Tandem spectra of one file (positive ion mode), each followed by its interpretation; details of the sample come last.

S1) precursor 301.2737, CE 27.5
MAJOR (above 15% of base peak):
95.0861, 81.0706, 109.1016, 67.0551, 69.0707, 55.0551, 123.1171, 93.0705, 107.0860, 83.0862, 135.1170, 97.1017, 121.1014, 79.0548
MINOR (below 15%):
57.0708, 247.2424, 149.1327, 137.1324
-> C18H37O3+; most likely C18H36O3 as [M+H]+. No structure assigned. (p = 0.90).
Peak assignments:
247.2424: C18H31+ (loss of 3 H2O)
149.1327: C11H17+
137.1324: C10H17+
135.1170: C10H15+
123.1171: C9H15+
121.1014: C9H13+
109.1016: C8H13+
107.0860: C8H11+
97.1017: C7H13+
95.0861: C7H11+
93.0705: C7H9+
83.0862: C6H11+
81.0706: C6H9+
79.0548: C6H7+
69.0707: C5H9+
67.0551: C5H7+
57.0708: C4H9+
55.0551: C4H7+

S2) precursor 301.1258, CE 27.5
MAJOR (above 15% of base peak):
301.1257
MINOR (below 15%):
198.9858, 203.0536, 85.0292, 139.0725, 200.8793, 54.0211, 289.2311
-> Tentative composition C12H22NaO7+.

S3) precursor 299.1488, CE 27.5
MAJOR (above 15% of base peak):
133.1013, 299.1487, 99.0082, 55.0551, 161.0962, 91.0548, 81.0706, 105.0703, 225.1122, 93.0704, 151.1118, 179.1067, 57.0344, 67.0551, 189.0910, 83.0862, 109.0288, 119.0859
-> C15H23O6+; most likely C15H22O6 as [M+H]+. No structure assigned. (p = 0.80).
Peak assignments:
299.1487: C15H23O6+ precursor
225.1122: C12H17O4+ (loss of C3H6O2)
189.0910: C12H13O2+
179.1067: C11H15O2+
161.0962: C11H13O+
151.1118: C10H15O+
133.1013: C10H13+
119.0859: C9H11+
109.0288: C6H5O2+
105.0703: C8H9+
99.0082: C4H3O3+
93.0704: C7H9+
91.0548: C7H7+
83.0862: C6H11+
81.0706: C6H9+
67.0551: C5H7+
57.0344: C3H5O+
55.0551: C4H7+

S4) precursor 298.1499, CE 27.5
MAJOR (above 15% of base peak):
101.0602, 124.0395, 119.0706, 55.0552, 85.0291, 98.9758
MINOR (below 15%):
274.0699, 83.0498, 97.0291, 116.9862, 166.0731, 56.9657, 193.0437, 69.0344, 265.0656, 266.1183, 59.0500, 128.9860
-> Fragments with one fitting formula: 166.0731 C6H8N5O+, 119.0706 C5H11O3+, 101.0602 C5H9O2+, 97.0291 C5H5O2+.

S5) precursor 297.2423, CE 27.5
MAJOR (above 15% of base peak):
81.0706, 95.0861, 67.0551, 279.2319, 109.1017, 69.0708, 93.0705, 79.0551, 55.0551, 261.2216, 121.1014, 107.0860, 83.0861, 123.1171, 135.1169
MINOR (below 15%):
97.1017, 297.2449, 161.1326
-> A weak lead: FA 18:1;O2, C18H34O4, [M+H-H2O]+. (p = 0.55).
Peak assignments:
297.2449: C18H33O3+ precursor
279.2319: C18H31O2+ (loss of H2O)
261.2216: C18H29O+ (loss of 2 H2O)
161.1326: C12H17+
135.1169: C10H15+
123.1171: C9H15+
121.1014: C9H13+
109.1017: C8H13+
107.0860: C8H11+
97.1017: C7H13+
95.0861: C7H11+
93.0705: C7H9+
83.0861: C6H11+
81.0706: C6H9+
79.0551: C6H7+
69.0708: C5H9+
67.0551: C5H7+
55.0551: C4H7+

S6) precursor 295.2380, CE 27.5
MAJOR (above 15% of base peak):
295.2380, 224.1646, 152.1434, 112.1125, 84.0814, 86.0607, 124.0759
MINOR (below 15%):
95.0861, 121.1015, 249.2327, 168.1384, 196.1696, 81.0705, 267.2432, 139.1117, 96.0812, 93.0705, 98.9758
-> C17H31N2O2+; most likely C17H30N2O2 as [M+H]+. No structure assigned. (p = 0.88).
Peak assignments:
295.2380: C17H31N2O2+ precursor
267.2432: C16H31N2O+ (loss of CO)
249.2327: C16H29N2+ (loss of CH2O2)
224.1646: C13H22NO2+ (loss of C4H9N)
196.1696: C12H22NO+ (loss of C5H9NO)
168.1384: C10H18NO+
152.1434: C10H18N+
139.1117: C9H15O+
124.0759: C7H10NO+
121.1015: C9H13+
112.1125: C7H14N+
96.0812: C6H10N+
95.0861: C7H11+
93.0705: C7H9+
86.0607: C4H8NO+
84.0814: C5H10N+
81.0705: C6H9+

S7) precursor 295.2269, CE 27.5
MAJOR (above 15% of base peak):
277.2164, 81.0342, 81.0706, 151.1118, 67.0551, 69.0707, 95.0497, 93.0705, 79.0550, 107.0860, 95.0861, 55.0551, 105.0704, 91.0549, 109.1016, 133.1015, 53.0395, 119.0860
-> A weak lead: FA 18:3;O, C18H30O3, [M+H]+. (p = 0.55).
Peak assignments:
277.2164: C18H29O2+ (loss of H2O)
151.1118: C10H15O+
133.1015: C10H13+
119.0860: C9H11+
109.1016: C8H13+
107.0860: C8H11+
105.0704: C8H9+
95.0861: C7H11+
95.0497: C6H7O+
93.0705: C7H9+
91.0549: C7H7+
81.0706: C6H9+
81.0342: C5H5O+
79.0550: C6H7+
69.0707: C5H9+
67.0551: C5H7+
55.0551: C4H7+
53.0395: C4H5+

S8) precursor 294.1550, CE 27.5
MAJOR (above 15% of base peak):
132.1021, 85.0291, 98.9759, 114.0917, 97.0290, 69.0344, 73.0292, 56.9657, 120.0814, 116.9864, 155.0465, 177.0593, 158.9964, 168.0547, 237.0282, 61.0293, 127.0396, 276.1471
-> Tentative composition C12H24NO7+. (p = 0.80).
Peak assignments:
132.1021: C6H14NO2+
127.0396: C6H7O3+
120.0814: C8H10N+
114.0917: C6H12NO+
97.0290: C5H5O2+
85.0291: C4H5O2+
73.0292: C3H5O2+
69.0344: C4H5O+
61.0293: C2H5O2+

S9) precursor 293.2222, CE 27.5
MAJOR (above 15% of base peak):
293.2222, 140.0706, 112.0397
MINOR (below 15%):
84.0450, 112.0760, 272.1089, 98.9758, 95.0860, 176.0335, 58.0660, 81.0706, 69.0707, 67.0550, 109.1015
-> Tentative composition C17H29N2O2+. (p = 0.63).
Peak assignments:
293.2222: C17H29N2O2+ precursor
140.0706: C7H10NO2+
112.0760: C6H10NO+
112.0397: C5H6NO2+
95.0860: C7H11+
84.0450: C4H6NO+
81.0706: C6H9+
69.0707: C5H9+
58.0660: C3H8N+

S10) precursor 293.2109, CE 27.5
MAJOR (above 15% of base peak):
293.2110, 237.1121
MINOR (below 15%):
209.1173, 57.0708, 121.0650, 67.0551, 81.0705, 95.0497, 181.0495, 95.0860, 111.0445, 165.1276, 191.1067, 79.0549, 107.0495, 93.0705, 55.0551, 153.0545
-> The ion is C18H29O3+. (p = 1.00).
Peak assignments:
293.2110: C18H29O3+ precursor
209.1173: C12H17O3+ (loss of C6H12)
191.1067: C12H15O2+
165.1276: C11H17O+
153.0545: C8H9O3+
121.0650: C8H9O+
111.0445: C6H7O2+
107.0495: C7H7O+
95.0860: C7H11+
95.0497: C6H7O+
93.0705: C7H9+
81.0705: C6H9+
79.0549: C6H7+
67.0551: C5H7+
57.0708: C4H9+
55.0551: C4H7+

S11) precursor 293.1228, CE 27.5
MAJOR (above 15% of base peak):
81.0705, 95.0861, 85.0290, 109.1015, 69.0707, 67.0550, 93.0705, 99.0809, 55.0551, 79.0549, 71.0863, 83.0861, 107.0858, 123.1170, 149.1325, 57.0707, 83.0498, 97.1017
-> Tentative composition C12H21O8+. (p = 0.76).
Peak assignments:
123.1170: C9H15+
109.1015: C8H13+
107.0858: C8H11+
99.0809: C6H11O+
97.1017: C7H13+
95.0861: C7H11+
93.0705: C7H9+
85.0290: C4H5O2+
83.0861: C6H11+
83.0498: C5H7O+
81.0705: C6H9+
79.0549: C6H7+
71.0863: C5H11+
69.0707: C5H9+
67.0550: C5H7+
57.0707: C4H9+
55.0551: C4H7+

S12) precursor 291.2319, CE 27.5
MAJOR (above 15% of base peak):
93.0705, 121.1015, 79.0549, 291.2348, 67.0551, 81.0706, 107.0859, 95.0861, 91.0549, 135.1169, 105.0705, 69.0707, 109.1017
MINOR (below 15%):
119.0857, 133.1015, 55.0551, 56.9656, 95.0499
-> Fragments with one fitting formula: 135.1169 C10H15+, 133.1015 C10H13+, 121.1015 C9H13+, 119.0857 C9H11+, 109.1017 C8H13+, 107.0859 C8H11+, 105.0705 C8H9+, 95.0861 C7H11+, 93.0705 C7H9+, 91.0549 C7H7+. Often a marker: 91.0549 (benzyl or tropylium); isomers are possible.

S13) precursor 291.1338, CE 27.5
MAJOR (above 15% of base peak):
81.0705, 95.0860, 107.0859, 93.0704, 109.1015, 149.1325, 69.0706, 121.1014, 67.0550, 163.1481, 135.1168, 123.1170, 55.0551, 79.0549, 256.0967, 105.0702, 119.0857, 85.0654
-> Ranked ion formulas (unconfirmed): C15H19N2O4+ (score 0.57, explains 85%). If right, neutral C15H18N2O4, [M+H]+. Under C15H19N2O4+: assigned ions: 256.0967 C15H14NO3+, 163.1481 C12H19+, 149.1325 C11H17+, 135.1168 C10H15+, 123.1170 C9H15+, 121.1014 C9H13+, 119.0857 C9H11+, 109.1015 C8H13+, 107.0859 C8H11+, 105.0702 C8H9+, 95.0860 C7H11+, 93.0704 C7H9+, 85.0654 C5H9O+, 81.0705 C6H9+, 79.0549 C6H7+, 69.0706 C5H9+, 67.0550 C5H7+, 55.0551 C4H7+. Neutral losses: H2O + NH3 to 256.0967.

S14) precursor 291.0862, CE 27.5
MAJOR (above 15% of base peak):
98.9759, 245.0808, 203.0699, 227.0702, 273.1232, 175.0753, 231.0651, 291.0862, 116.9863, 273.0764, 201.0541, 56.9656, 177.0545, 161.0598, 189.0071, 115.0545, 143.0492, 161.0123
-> C15H15O6+; most likely C15H14O6 as [M+H]+. No structure assigned. (p = 0.94).
Peak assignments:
291.0862: C15H15O6+ precursor
273.0764: C15H13O5+ (loss of H2O)
245.0808: C14H13O4+ (loss of CH2O2)
231.0651: C13H11O4+ (loss of C2H4O2)
227.0702: C14H11O3+ (loss of CH2O2 + H2O)
203.0699: C12H11O3+ (loss of C3H4O3)
201.0541: C12H9O3+ (loss of C3H6O3)
177.0545: C10H9O3+
175.0753: C11H11O2+
161.0598: C10H9O2+
143.0492: C10H7O+
115.0545: C9H7+

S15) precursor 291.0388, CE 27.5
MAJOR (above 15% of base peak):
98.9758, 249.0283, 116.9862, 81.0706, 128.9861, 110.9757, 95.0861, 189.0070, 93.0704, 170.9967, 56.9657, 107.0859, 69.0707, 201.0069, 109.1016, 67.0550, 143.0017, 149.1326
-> Probably not a sample metabolite as such: calcium adduct ion, CaC9H15O8+. (p = 0.57).

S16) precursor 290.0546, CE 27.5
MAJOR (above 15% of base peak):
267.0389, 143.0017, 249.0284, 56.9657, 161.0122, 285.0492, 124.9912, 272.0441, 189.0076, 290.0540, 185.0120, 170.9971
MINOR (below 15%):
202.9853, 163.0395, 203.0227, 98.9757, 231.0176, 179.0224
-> Probably not a sample metabolite as such: calcium adduct ion, CaC9H16NO7+. (p = 0.82).

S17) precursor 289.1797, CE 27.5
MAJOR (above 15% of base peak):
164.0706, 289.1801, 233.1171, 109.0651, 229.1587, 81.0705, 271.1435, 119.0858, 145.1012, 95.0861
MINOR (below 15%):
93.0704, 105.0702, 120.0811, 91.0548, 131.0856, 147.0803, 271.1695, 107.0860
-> Neutral losses: H2O to 271.1695, C4H8 to 233.1171, C2H4O2 to 229.1587. Fragments with one fitting formula: 147.0803 C10H11O+, 145.1012 C11H13+, 131.0856 C10H11+, 119.0858 C9H11+, 109.0651 C7H9O+, 107.0860 C8H11+, 105.0702 C8H9+, 95.0861 C7H11+, 93.0704 C7H9+, 91.0548 C7H7+.

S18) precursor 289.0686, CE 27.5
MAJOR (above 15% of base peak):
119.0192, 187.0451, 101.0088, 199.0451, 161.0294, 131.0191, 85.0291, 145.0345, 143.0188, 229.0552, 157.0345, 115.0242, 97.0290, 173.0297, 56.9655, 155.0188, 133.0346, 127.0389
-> Fragments with one fitting formula: 127.0389 C6H7O3+, 97.0290 C5H5O2+.

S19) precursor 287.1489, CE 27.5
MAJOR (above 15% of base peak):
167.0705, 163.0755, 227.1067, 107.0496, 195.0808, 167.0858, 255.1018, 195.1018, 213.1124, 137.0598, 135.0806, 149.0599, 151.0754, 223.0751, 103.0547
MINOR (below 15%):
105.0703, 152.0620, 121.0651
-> Tentative composition C14H23O6+. (p = 0.70).
Peak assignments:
213.1124: C11H17O4+ (loss of C3H6O2)
195.1018: C11H15O3+ (loss of C3H8O3)
167.0858: C13H11+
167.0705: C9H11O3+
152.0620: C12H8+•
151.0754: C9H11O2+
149.0599: C9H9O2+
137.0598: C8H9O2+
135.0806: C9H11O+
121.0651: C8H9O+
107.0496: C7H7O+
105.0703: C8H9+
103.0547: C8H7+

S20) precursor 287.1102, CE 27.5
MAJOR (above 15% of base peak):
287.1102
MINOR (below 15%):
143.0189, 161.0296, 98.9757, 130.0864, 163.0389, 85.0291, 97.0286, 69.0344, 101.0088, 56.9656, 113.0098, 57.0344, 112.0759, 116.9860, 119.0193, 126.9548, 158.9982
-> Fragments with one fitting formula: 130.0864 C6H12NO2+, 112.0759 C6H10NO+, 97.0286 C5H5O2+.

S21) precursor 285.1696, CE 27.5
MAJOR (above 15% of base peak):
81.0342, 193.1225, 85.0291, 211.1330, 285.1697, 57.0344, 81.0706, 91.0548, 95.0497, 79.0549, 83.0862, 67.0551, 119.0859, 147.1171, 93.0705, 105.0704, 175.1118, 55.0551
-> C15H25O5+; most likely C15H24O5 as [M+H]+. No structure assigned. Likely class: Fatty Acyls. (p = 0.73).
Chance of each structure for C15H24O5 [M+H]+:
O=C(CCCCCCCc1ccco1)OCC(O)CO (in silico): 11%
CCC=CCC1C(=O)CCC1CC(=O)OCC(O)CO: 10%
other: 79%
Peak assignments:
285.1697: C15H25O5+ precursor
211.1330: C12H19O3+ (loss of C3H6O2)
193.1225: C12H17O2+ (loss of C3H8O3)
175.1118: C12H15O+
147.1171: C11H15+
119.0859: C9H11+
105.0704: C8H9+
95.0497: C6H7O+
93.0705: C7H9+
91.0548: C7H7+
85.0291: C4H5O2+
83.0862: C6H11+
81.0706: C6H9+
81.0342: C5H5O+
79.0549: C6H7+
67.0551: C5H7+
57.0344: C3H5O+
55.0551: C4H7+

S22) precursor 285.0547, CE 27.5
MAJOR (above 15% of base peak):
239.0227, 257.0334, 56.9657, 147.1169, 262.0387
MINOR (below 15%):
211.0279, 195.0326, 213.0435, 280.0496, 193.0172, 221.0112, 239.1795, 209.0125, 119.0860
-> Probably not a sample metabolite as such: calcium adduct ion, CaC13H13N2O3+. (p = 0.82).

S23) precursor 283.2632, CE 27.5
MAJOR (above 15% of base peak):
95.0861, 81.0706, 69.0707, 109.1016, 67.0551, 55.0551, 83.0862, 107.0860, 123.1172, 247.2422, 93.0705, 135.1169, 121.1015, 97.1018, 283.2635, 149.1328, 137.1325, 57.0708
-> C18H35O2+; most likely C18H34O2 as [M+H]+. No structure assigned. (p = 0.82).
Peak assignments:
283.2635: C18H35O2+ precursor
247.2422: C18H31+ (loss of 2 H2O)
149.1328: C11H17+
137.1325: C10H17+
135.1169: C10H15+
123.1172: C9H15+
121.1015: C9H13+
109.1016: C8H13+
107.0860: C8H11+
97.1018: C7H13+
95.0861: C7H11+
93.0705: C7H9+
83.0862: C6H11+
81.0706: C6H9+
69.0707: C5H9+
67.0551: C5H7+
57.0708: C4H9+
55.0551: C4H7+

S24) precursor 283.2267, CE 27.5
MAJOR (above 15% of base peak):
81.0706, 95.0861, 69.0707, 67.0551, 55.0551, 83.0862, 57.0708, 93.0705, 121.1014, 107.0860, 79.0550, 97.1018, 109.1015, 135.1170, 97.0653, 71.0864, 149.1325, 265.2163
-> A weak lead: MG 14:1, C17H32O4, [M+H-H2O]+. (p = 0.54).
Peak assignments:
265.2163: C17H29O2+ (loss of H2O)
149.1325: C11H17+
135.1170: C10H15+
121.1014: C9H13+
109.1015: C8H13+
107.0860: C8H11+
97.1018: C7H13+
97.0653: C6H9O+
95.0861: C7H11+
93.0705: C7H9+
83.0862: C6H11+
81.0706: C6H9+
79.0550: C6H7+
71.0864: C5H11+
69.0707: C5H9+
67.0551: C5H7+
57.0708: C4H9+
55.0551: C4H7+

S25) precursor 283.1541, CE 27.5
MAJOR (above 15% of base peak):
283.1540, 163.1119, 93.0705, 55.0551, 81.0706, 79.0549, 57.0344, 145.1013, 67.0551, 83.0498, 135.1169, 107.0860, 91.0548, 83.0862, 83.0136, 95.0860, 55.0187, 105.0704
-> C15H23O5+; most likely C15H22O5 as [M+H]+. No structure assigned. (p = 0.81).
Peak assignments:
283.1540: C15H23O5+ precursor
163.1119: C11H15O+
145.1013: C11H13+
135.1169: C10H15+
107.0860: C8H11+
105.0704: C8H9+
95.0860: C7H11+
93.0705: C7H9+
91.0548: C7H7+
83.0862: C6H11+
83.0498: C5H7O+
83.0136: C4H3O2+
81.0706: C6H9+
79.0549: C6H7+
67.0551: C5H7+
57.0344: C3H5O+
55.0551: C4H7+
55.0187: C3H3O+

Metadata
Source given for the study: Ilex latifolia
Acquired on: Q Exactive
Dataset: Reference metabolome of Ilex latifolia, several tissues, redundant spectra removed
